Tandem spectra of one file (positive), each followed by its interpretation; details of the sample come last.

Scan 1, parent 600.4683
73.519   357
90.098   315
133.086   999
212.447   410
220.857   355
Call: [M+NH4]+ of C30H62O10; a weak lead is Polidocanol, CCCCCCCCCCCCOCCOCCOCCOCCOCCOCCOCCOCCOCCO or something close to it. Much of the strong signal is not assigned to this ion. Observed at 629 s. Energy setting: 30.

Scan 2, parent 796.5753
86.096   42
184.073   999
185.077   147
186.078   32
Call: Best ion formula, uncertain: C45H81NO8P+. Observed at 628 s. Energy setting: 30.

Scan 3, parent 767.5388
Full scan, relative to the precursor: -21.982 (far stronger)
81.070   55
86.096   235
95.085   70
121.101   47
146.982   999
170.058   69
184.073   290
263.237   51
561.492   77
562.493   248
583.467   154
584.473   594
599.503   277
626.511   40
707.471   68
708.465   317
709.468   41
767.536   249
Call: Best ion formula, uncertain: C41H78NNaO8P+. Observed at 602 s. Energy setting: 30.

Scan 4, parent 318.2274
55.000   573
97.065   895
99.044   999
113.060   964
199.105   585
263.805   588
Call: Best ion formula, uncertain: C16H32NO5+. The spectrum may be mixed. Observed at 601 s. Energy setting: 30.
Peak assignments: 113.060 C6H9O2+; 99.044 C5H7O2+; 97.065 C6H9O+

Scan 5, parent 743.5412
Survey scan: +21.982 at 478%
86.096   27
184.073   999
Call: Composition C41H77NO8P+; not identified further. Class: Glycerophospholipids. The selected precursor is its M+1 isotope peak. Observed at 601 s. Energy setting: 30.

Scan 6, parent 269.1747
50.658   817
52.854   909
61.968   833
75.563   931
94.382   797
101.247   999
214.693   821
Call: Best ion formula, uncertain: C15H25O4+. Another ion of the same compound would help confirm this. Much of the strong signal is not assigned to this ion. The spectrum may be mixed. Observed at 613 s. Energy setting: 30.

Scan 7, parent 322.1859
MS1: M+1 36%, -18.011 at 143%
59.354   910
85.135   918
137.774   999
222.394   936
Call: Composition C14H28NO7+; not identified further. This scan alone may not settle the call. Much of the strong signal is not assigned to this ion. Observed at 627 s. Energy setting: 30.

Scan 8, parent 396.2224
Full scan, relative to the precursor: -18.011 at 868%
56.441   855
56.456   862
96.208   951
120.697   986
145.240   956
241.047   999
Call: Best ion formula, uncertain: C17H34NO9+. Another ion of the same compound would help confirm this. Much of the strong signal is not assigned to this ion. Observed at 613 s. Energy setting: 30.

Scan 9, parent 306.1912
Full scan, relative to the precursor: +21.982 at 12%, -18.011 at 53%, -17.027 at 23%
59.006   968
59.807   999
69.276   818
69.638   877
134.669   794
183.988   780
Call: Best ion formula, uncertain: C14H28NO6+. This scan alone may not settle the call. Much of the strong signal is not assigned to this ion. Observed at 607 s. Energy setting: 30.

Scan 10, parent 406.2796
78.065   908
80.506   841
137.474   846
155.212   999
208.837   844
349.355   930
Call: Best ion formula, uncertain: C20H40NO7+. This scan alone may not settle the call. Much of the strong signal is not assigned to this ion. The spectrum may be mixed. Observed at 616 s. Energy setting: 30.

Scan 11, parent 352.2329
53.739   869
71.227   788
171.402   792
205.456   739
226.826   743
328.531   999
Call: Composition C16H34NO7+; not identified further. Another ion of the same compound would help confirm this. Much of the strong signal is not assigned to this ion. The spectrum may be mixed. Observed at 606 s. Energy setting: 30.

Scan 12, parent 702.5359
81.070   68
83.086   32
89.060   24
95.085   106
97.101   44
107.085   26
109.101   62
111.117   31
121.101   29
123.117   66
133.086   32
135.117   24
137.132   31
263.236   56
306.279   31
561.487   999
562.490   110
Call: By mass alone: 123.117 C9H15+, 109.101 C8H13+, 95.085 C7H11+, 81.070 C6H9+. No confident formula. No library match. The spectrum may be mixed. Observed at 618 s. Energy setting: 30.

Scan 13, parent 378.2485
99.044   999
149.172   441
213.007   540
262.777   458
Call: Best ion formula, uncertain: C18H36NO7+. Much of the strong signal is not assigned to this ion. The spectrum may be mixed. Observed at 601 s. Energy setting: 30.

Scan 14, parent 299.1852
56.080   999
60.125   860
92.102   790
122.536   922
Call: Best ion formula, uncertain: C16H27O5+. Another ion of the same compound would help confirm this. Much of the strong signal is not assigned to this ion. The spectrum may be mixed. Observed at 617 s. Energy setting: 30.

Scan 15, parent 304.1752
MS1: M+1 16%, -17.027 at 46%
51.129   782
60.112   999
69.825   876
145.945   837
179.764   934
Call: Best ion formula, uncertain: C14H26NO6+. Another ion of the same compound would help confirm this. Much of the strong signal is not assigned to this ion. Observed at 627 s. Energy setting: 30.

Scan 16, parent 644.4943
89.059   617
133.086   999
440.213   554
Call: C32H70NO11+; most likely C32H66O11 as [M+NH4]+. No structure assigned. Class: Organooxygen compounds. Observed at 615 s. Energy setting: 30.
Ranked candidates for C32H66O11 [M+NH4]+: CCCCCCCCCCCCOCCOCCOCCOCCOCCOCCOCCOCCOCCOCCO: 0.35; something else: 0.65
Peak assignments: 133.086 C6H13O3+; 89.059 C4H9O2+

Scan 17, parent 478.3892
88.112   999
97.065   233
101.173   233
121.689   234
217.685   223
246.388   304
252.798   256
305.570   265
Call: Best ion formula, uncertain: C29H52NO4+. Much of the strong signal is not assigned to this ion. The spectrum may be mixed. Observed at 600 s. Energy setting: 30.

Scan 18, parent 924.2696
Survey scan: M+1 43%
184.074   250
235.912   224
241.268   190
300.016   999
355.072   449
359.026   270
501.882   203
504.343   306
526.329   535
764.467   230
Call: Likely siloxane background ion. Observed at 629 s. Energy setting: 30.

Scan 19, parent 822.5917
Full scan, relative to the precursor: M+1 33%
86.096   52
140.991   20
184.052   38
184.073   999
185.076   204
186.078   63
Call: Best ion formula, uncertain: C47H83NO8P+. Observed at 616 s. Energy setting: 30.

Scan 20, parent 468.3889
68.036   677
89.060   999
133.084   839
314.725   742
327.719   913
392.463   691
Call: Composition C24H54NO7+; not identified further. This scan alone may not settle the call. Much of the strong signal is not assigned to this ion. Observed at 610 s. Energy setting: 30.

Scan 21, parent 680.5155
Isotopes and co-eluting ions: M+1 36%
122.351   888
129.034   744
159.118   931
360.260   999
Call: Best ion formula, uncertain: C43H68NO5+. The selected precursor is its M+2 isotope peak. Observed at 613 s. Energy setting: 30.

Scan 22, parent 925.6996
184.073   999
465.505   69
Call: C52H98N2O9P+; most likely C52H94NO9P as [M+NH4]+. No structure assigned. This scan alone may not settle the call. Observed at 616 s. Energy setting: 30.
Ranked candidates for C52H94NO9P [M+NH4]+: CCCCCCCCCCCCCCCC(=O)OCC(COP(=O)([O-])OCC[N+](C)(C)C)OC(=O)OC1CCC2(C)C(=CCC3C2CCC2(C)C(C(C)CCCC(C)C)CCC32)C1: 0.10; something else: 0.90
Peak assignments: 184.073 C5H15NO4P+

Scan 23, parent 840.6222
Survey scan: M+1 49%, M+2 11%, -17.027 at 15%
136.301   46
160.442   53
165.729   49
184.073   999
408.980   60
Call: Best ion formula, uncertain: C46H87N3O8P+. Another ion of the same compound would help confirm this. Observed at 617 s. Energy setting: 30.
Peak assignments: 184.073 C5H15NO4P+

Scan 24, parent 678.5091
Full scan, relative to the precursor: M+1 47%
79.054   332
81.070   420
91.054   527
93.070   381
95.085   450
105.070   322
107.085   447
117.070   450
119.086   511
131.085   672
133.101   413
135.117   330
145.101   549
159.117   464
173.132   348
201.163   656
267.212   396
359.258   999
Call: Best ion formula, uncertain: C43H68NO5+. Observed at 620 s. Energy setting: 30.
Peak assignments: 359.258 C23H35O3+; 201.163 C15H21+; 173.132 C13H17+; 159.117 C12H15+; 145.101 C11H13+; 135.117 C10H15+; 133.101 C10H13+; 131.085 C10H11+; 119.086 C9H11+; 117.070 C9H9+; 107.085 C8H11+; 105.070 C8H9+; 95.085 C7H11+; 93.070 C7H9+; 91.054 C7H7+; 81.070 C6H9+; 79.054 C6H7+

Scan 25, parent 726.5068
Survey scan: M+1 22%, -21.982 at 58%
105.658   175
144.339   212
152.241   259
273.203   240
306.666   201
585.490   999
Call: Best ion formula, uncertain: C40H73NO8P+. Much of the strong signal is not assigned to this ion. Observed at 611 s. Energy setting: 30.

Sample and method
Instrument: Thermo Orbitrap ID-X Tribrid
Study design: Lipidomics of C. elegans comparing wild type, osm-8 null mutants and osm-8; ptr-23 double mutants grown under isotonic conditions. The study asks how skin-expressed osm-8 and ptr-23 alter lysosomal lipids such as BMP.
Method: positive mode lipidomics, C18
Run type: pooled QC
Sample: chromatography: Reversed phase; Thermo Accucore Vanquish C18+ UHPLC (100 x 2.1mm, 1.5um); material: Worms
Study: Soma to neuron communication links stress adaptation to stress avoidance behavior
